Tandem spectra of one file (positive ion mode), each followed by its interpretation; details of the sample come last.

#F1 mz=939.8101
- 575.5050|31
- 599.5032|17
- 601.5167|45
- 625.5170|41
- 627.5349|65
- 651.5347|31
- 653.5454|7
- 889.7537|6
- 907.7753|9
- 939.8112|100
Tentative composition C59H107N2O6+. This ion alone may not settle the call. Estimated probability 0.88. Elutes at 618 s.

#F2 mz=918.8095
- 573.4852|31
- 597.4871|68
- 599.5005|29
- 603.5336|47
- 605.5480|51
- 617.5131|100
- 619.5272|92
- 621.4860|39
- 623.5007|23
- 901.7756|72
Fragment formulas: 619.5272 C39H71O5+, 617.5131 C39H69O5+, 605.5480 C39H73O4+. Tentative composition C57H108NO7+. Elutes at 590 s.

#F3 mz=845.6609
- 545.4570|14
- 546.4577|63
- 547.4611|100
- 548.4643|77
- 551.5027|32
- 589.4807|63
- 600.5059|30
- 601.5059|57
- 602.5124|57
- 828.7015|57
Composition C53H90NaO6+; not identified further. This ion alone may not settle the call. Elutes at 580 s.

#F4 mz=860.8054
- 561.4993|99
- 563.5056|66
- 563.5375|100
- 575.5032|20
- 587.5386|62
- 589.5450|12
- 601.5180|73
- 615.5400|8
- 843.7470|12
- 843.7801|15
Neutral losses: NH3 to 843.7801. Tentative composition C55H106NO5+. Elutes at 648 s.

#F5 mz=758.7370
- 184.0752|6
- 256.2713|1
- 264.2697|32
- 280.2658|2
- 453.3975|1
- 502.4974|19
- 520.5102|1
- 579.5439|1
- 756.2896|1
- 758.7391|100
Formula candidates: C50H96NO3+ 0.87. Elutes at 576 s.

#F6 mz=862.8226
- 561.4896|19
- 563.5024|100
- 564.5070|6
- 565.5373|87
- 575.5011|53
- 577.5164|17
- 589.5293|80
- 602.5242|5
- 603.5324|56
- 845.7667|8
Tentative composition C55H108NO5+. Elutes at 660 s.

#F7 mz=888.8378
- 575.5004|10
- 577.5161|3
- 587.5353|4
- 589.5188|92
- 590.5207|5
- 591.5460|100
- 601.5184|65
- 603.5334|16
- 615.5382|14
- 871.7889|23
Composition C57H110NO5+; not identified further. This scan alone may not settle the call. Elutes at 660 s.

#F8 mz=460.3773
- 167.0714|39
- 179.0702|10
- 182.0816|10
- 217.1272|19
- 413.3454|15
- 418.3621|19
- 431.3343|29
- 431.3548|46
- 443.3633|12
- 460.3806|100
Tentative composition C29H50NO3+. This scan alone may not settle the call. Elutes at 641 s.

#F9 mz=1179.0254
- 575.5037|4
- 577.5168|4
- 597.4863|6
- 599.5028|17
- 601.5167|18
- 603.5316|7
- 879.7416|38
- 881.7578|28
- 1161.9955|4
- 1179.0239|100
Tentative composition C75H136NO8+. Estimated probability 0.66. Elutes at 664 s.
Candidates for C75H132O8 [M+NH4]+, with the chance of each: CCC=CCC=CCC=CCCCCCCCC(=O)OC(COC(=O)CCCCCCCC=CCC=CCCCCC)COC(=O)CCCCCC(CCCCCCCCCCC)OC(=O)CCCCCCCC=CCCCCCCCC (in silico): 0.11; other: 0.89

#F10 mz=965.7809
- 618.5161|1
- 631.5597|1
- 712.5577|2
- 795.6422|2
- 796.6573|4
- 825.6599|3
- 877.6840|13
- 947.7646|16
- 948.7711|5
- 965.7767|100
Tentative composition C59H106NaO8+. Elutes at 575 s.

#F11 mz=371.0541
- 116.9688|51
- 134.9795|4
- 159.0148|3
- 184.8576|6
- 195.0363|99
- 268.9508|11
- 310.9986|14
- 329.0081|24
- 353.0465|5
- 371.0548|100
Reads as metal adduct ion. Estimated probability 0.78. Elutes at 656 s.

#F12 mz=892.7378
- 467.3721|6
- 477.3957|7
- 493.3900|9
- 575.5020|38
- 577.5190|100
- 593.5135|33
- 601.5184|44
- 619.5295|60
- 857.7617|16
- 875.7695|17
Ion C57H98NO6+, likely [M+NH4]+ of C57H94O6; structure open. Class: Glycerolipids. This scan alone may not settle the call. Estimated probability 0.90. Elutes at 593 s.

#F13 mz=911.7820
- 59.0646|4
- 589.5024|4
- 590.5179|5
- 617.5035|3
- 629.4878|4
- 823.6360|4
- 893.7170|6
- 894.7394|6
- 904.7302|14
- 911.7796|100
Composition C57H103N2O6+; not identified further. This ion alone may not settle the call. Elutes at 602 s.

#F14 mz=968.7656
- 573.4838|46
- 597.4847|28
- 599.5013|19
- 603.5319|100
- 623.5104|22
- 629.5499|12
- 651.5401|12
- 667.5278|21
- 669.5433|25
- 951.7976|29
Assigned ions: 669.5433 C43H73O5+, 667.5278 C43H71O5+, 629.5499 C41H73O4+, 599.5013 C39H67O4+. Tentative composition C63H102NO6+. Elutes at 596 s.

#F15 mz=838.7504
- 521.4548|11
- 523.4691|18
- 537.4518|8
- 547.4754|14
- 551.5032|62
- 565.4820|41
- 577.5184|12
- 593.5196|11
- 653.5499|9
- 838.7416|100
Peaks explained: 577.5184 C37H69O4+, 565.4820 C35H65O5+, 551.5032 C35H67O4+, 537.4518 C33H61O5+, 521.4548 C33H61O4+. Tentative composition C51H100NO7+. Elutes at 577 s.

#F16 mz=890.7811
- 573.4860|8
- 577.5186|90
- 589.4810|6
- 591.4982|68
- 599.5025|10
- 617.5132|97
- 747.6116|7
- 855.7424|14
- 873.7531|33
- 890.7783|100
Neutral losses: NH3 to 873.7531, H2O + NH3 to 855.7424. Tentative composition C55H104NO7+. Elutes at 585 s.

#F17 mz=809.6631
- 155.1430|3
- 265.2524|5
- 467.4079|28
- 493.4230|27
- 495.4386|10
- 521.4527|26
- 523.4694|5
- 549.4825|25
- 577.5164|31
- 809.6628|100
Tentative composition C45H90N2NaO8+. This ion alone may not settle the call. Estimated probability 0.57. Elutes at 587 s.

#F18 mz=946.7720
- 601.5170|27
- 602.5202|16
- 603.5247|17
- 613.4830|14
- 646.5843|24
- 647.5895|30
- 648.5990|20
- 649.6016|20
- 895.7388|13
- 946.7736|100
Tentative composition C57H104NO9+. This scan alone may not settle the call. Estimated probability 0.78. Elutes at 656 s.

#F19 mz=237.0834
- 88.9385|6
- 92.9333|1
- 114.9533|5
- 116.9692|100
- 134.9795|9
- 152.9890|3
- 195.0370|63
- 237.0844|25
Reads as calcium adduct ion (CaC8H21O3S+). Estimated probability 0.93. Elutes at 654 s.

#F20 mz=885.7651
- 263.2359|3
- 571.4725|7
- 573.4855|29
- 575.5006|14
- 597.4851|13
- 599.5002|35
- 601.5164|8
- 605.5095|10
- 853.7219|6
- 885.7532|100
Tentative composition C55H101N2O6+. This ion alone may not settle the call. Estimated probability 0.86. Elutes at 600 s.

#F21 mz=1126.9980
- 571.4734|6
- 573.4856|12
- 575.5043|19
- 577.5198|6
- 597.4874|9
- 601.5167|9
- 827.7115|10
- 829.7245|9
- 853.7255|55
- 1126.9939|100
Assigned ions: 853.7255 C55H97O6+, 829.7245 C53H97O6+, 827.7115 C53H95O6+. Tentative composition C71H132NO8+. Class: Glycerolipids. Estimated probability 0.67. Elutes at 661 s.

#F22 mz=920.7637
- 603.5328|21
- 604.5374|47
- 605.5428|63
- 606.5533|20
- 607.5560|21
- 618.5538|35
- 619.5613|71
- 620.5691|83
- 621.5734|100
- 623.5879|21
Tentative composition C57H103NNaO6+. This ion alone may not settle the call. Estimated probability 0.66. Elutes at 656 s.

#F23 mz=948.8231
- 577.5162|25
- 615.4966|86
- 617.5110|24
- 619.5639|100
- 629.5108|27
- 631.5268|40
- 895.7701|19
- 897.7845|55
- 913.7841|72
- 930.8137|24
Neutral losses: H2O to 930.8137, H2O + NH3 to 913.7841. Main product ions: 930.8137 C58H108NO7+, 913.7841 C58H105O7+, 631.5268 C40H71O5+, 619.5639 C40H75O4+. Tentative composition C58H110NO8+. Estimated probability 0.78. Elutes at 580 s.

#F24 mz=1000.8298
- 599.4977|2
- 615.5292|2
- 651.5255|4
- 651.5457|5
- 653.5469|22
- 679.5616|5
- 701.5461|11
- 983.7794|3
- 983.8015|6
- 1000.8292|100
Neutral losses: NH3 to 983.8015. Tentative composition C65H110NO6+. Elutes at 623 s.

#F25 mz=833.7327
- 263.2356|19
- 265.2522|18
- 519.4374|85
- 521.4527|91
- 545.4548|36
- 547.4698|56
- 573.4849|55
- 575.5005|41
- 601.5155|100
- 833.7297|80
Unassigned. Elutes at 593 s.

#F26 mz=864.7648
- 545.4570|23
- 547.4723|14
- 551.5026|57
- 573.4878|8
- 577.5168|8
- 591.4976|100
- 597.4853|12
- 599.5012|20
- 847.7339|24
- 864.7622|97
Tentative composition C53H102NO7+. Elutes at 584 s.

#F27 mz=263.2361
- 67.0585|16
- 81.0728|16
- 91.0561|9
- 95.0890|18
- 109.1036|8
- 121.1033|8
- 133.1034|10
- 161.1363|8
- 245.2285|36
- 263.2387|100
Unassigned. Elutes at 594 s.

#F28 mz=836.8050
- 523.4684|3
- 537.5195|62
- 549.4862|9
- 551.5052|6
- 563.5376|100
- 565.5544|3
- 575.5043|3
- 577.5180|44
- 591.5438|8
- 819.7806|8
Tentative composition C53H106NO5+. This scan alone may not settle the call. Elutes at 657 s.

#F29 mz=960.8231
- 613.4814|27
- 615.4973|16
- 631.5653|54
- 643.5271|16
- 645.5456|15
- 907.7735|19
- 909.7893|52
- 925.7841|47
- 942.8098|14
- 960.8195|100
Neutral losses: H2O + NH3 to 925.7841. Fragment formulas: 925.7841 C59H105O7+, 907.7735 C59H103O6+, 643.5271 C41H71O5+, 631.5653 C41H75O4+. Tentative composition C59H110NO8+. Class: Glycerolipids. Estimated probability 0.87. Elutes at 575 s.

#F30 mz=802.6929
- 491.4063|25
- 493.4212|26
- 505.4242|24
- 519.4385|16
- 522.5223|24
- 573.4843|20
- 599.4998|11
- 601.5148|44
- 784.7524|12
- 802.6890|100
Composition C50H92NO6+; not identified further. This scan alone may not settle the call. Elutes at 575 s.

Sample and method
Species named by the depositors: Homo sapiens/Rattus norvegicus
Method: QTOF positive mode
Project: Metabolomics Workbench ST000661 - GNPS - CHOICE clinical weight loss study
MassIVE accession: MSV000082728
